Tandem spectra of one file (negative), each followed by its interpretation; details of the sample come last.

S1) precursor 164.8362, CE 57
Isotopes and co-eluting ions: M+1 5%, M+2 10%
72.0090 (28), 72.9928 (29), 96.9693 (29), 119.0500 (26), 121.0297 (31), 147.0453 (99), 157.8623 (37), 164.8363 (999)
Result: Likely inorganic or metal-containing ion. This scan alone may not settle the call. Retention time: 5.5 min.

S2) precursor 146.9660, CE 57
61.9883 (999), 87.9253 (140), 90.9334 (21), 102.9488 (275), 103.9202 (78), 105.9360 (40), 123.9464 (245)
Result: Likely inorganic or metal-containing ion. The spectrum may be mixed. Retention time: 5.5 min.

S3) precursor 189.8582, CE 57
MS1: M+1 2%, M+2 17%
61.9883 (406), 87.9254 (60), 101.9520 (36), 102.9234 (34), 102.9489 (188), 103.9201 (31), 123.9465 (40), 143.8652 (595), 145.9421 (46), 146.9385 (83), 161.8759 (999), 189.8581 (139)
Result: Likely inorganic or metal-containing ion. Retention time: 5.5 min.

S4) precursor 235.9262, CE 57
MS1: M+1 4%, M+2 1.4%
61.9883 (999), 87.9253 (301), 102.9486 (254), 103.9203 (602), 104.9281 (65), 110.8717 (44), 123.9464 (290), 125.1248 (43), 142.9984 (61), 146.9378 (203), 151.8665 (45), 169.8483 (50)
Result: Likely inorganic or metal-containing ion. Retention time: 5.4 min.

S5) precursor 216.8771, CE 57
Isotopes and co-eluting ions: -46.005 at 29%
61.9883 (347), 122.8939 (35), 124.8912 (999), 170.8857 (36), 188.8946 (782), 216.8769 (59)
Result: Likely inorganic or metal-containing ion. Retention time: 5.4 min.

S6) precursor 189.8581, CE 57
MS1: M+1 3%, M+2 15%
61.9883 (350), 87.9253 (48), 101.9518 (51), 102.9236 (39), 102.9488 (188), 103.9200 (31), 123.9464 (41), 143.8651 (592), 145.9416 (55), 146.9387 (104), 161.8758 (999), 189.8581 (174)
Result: Likely inorganic or metal-containing ion. Retention time: 5.4 min.

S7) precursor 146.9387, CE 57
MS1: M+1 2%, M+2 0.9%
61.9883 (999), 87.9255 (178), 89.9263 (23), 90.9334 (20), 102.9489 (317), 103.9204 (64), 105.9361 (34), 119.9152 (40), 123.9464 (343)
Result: Likely inorganic or metal-containing ion. Retention time: 5.5 min.

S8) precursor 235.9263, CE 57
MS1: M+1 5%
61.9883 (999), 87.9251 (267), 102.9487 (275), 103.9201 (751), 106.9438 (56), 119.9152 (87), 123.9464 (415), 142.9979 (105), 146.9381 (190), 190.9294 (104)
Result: Likely inorganic or metal-containing ion. Retention time: 5.4 min.

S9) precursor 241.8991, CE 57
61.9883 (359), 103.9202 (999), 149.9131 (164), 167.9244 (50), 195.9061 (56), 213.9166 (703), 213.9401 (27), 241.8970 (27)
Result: Likely inorganic or metal-containing ion. Retention time: 5.4 min.

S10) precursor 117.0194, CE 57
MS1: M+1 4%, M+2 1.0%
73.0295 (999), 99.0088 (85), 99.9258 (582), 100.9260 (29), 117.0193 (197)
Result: Likely Succinic acid, O=C(O)CCC(=O)O (C4H6O4, [M-H]-). Retention time: 5.4 min.
Structure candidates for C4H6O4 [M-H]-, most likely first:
- Succinic acid, O=C(O)CCC(=O)O, p=0.75
- not listed, p=0.25
Assigned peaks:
- 73.0295 C3H5O2- (loss of CO2)
- 99.0088 C4H3O3- (loss of H2O)
- 117.0193 C4H5O4- precursor

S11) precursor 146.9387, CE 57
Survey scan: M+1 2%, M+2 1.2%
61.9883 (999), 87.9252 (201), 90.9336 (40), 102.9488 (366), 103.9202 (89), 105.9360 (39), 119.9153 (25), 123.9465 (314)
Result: Likely inorganic or metal-containing ion. Retention time: 5.4 min.

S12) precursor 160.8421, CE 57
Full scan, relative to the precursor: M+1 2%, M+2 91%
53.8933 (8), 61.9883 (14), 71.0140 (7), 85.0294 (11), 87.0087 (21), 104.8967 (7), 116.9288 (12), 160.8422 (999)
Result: Likely inorganic or metal-containing ion. This scan alone may not settle the call. Retention time: 5.4 min.

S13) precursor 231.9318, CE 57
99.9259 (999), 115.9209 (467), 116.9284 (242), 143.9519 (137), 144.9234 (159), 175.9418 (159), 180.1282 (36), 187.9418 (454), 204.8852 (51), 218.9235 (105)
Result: Likely inorganic or metal-containing ion. Retention time: 5.5 min.

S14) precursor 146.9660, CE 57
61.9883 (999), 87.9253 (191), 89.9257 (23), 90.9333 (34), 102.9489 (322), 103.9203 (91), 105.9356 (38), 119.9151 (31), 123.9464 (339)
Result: Likely inorganic or metal-containing ion. The spectrum may be mixed. Retention time: 5.4 min.

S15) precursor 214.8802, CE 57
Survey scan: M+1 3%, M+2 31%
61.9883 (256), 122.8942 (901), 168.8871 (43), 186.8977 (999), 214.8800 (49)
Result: Likely inorganic or metal-containing ion. Retention time: 5.5 min.

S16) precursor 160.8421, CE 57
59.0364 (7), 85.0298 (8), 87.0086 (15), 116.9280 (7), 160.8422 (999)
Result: Likely inorganic or metal-containing ion. This scan alone may not settle the call. Retention time: 5.5 min.

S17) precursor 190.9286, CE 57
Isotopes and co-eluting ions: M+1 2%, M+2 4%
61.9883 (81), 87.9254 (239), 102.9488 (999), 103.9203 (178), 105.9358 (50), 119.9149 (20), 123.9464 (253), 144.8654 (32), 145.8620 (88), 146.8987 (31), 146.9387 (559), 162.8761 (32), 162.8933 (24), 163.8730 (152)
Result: Likely inorganic or metal-containing ion. Retention time: 5.4 min.

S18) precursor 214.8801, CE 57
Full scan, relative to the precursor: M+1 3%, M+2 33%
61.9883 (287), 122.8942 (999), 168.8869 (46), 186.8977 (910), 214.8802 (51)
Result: Likely inorganic or metal-containing ion. Retention time: 5.4 min.

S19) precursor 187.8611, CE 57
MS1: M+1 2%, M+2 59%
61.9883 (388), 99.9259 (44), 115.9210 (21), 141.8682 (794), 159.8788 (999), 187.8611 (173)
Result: Likely inorganic or metal-containing ion. Retention time: 5.4 min.

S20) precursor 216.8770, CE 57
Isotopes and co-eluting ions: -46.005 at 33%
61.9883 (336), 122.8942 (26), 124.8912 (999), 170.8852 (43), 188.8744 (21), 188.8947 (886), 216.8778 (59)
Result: Likely inorganic or metal-containing ion. Retention time: 5.5 min.

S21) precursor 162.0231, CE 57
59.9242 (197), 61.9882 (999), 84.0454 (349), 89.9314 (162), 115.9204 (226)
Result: Tentative composition C5H8NO3S-. Retention time: 5.4 min.
Assigned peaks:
- 84.0454 C4H6NO- (loss of CH2O2S)

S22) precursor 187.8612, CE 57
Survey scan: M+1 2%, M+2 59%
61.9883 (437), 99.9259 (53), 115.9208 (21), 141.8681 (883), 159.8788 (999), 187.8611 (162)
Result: Likely inorganic or metal-containing ion. Retention time: 5.5 min.

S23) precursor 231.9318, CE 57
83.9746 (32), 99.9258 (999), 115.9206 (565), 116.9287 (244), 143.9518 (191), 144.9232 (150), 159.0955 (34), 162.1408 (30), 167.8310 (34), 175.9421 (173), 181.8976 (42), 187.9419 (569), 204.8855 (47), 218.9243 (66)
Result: Likely inorganic or metal-containing ion. Retention time: 5.4 min.

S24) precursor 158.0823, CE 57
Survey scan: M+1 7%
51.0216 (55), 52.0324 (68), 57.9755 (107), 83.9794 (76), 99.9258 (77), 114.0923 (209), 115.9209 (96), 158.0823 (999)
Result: Likely formula C7H13NO3 ([M-H]-, ion C7H12NO3-). Retention time: 5.5 min.

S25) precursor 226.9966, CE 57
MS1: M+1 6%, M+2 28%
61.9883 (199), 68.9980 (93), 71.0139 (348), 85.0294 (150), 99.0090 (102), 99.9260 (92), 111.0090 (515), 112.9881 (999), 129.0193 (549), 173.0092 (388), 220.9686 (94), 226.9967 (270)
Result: Tentative composition C6H8ClO7-. This scan alone may not settle the call. Retention time: 5.4 min.
Assigned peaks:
- 68.9980 C3HO2-
- 71.0139 C3H3O2-
- 85.0294 C4H5O2-
- 99.0090 C4H3O3-
- 111.0090 C5H3O3-
- 112.9881 C4HO4-
- 129.0193 C5H5O4- (loss of CH3ClO3)
- 173.0092 C6H5O6- (loss of H3ClO)
- 226.9967 C6H8ClO7- precursor

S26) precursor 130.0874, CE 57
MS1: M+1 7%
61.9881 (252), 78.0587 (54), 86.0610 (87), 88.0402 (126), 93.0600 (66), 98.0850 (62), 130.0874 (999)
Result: The ion is C6H12NO2-. Retention time: 5.5 min.

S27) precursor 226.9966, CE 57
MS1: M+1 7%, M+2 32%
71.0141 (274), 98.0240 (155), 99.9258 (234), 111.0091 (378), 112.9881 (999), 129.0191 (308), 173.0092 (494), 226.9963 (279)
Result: Formula candidates: C6H8ClO7- (score 0.44, explains 79%). Neutral losses: H3PO4 to 129.0191. Retention time: 5.5 min.

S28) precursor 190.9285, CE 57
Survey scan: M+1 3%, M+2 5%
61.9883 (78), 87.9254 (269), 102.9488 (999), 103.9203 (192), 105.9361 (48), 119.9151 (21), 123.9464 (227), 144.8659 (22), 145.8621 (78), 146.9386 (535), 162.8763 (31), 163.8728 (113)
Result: Likely inorganic or metal-containing ion. Retention time: 5.4 min.

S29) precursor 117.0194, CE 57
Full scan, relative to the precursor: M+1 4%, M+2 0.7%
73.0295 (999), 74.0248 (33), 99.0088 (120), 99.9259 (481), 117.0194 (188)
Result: Likely Succinic acid, O=C(O)CCC(=O)O (C4H6O4, [M-H]-). Retention time: 5.5 min.
Structure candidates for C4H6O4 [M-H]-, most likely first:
- Succinic acid, O=C(O)CCC(=O)O, p=0.75
- not listed, p=0.25
Assigned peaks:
- 73.0295 C3H5O2- (loss of CO2)
- 99.0088 C4H3O3- (loss of H2O)
- 117.0194 C4H5O4- precursor

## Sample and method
Organism listed for the study: Eggerthella lenta
Instrument: Thermo Q Exactive HF hybrid Orbitrap
Sample: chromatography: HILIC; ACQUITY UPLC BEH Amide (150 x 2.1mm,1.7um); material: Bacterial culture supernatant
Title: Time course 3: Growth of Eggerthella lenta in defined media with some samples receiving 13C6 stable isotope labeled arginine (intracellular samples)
